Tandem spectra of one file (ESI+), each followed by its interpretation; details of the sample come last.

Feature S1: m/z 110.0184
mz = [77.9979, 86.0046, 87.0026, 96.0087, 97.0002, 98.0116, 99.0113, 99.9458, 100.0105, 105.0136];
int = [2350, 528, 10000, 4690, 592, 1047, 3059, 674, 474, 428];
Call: Likely magnesium adduct ion: MgC2H7O2Na+. RT 809 s.

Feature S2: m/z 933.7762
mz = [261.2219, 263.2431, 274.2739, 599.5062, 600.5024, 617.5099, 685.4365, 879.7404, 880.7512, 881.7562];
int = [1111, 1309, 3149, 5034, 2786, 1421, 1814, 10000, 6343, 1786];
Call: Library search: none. No formula scored well. Losses from the precursor: 3 H2O to 879.7404. RT 783 s.

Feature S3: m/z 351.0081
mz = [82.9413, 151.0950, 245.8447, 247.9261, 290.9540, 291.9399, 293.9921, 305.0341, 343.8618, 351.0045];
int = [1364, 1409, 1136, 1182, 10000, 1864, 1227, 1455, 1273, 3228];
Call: Likely inorganic or metal-containing ion. A better scan would help confirm this. RT 856 s.

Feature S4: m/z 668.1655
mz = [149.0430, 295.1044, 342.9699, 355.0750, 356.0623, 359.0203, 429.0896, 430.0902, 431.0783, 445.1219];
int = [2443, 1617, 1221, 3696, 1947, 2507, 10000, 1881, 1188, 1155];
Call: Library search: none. Formula candidates: C26H38NO15S2+ (score 0.78, explains 96%). Assuming C26H38NO15S2+: peaks explained: 429.0896 C11H25O15S+, 359.0203 C17H11O7S+, 356.0623 C11H18NO10S+, 355.0750 C23H15O2S+, 149.0430 C5H9O5+. RT 899 s.

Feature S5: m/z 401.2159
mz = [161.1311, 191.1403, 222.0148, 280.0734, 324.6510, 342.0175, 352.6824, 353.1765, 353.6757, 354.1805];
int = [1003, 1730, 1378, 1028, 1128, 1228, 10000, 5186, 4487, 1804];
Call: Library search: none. No formula scored well. Small ions: 161.1311 C12H17+. RT 784 s.

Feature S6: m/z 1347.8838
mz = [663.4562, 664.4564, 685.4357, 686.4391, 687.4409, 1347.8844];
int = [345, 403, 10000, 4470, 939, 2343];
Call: Ion formula probably C84H126NaO8P2+. This ion alone may not settle the call. Much of the strong signal is not assigned to this ion. RT 784 s.

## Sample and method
Acquired on: maXis
Study design: Standards and controls accompanying a study of the metabolome of Belizean sediment. The runs include pure compound standards, a resin blank and sediment extracts made with different solvents.
Run type: standard
Method: maXis
Material: monactin
Data set: Standards and Controls Relating to Belizean Sediment Metabolome Analysis
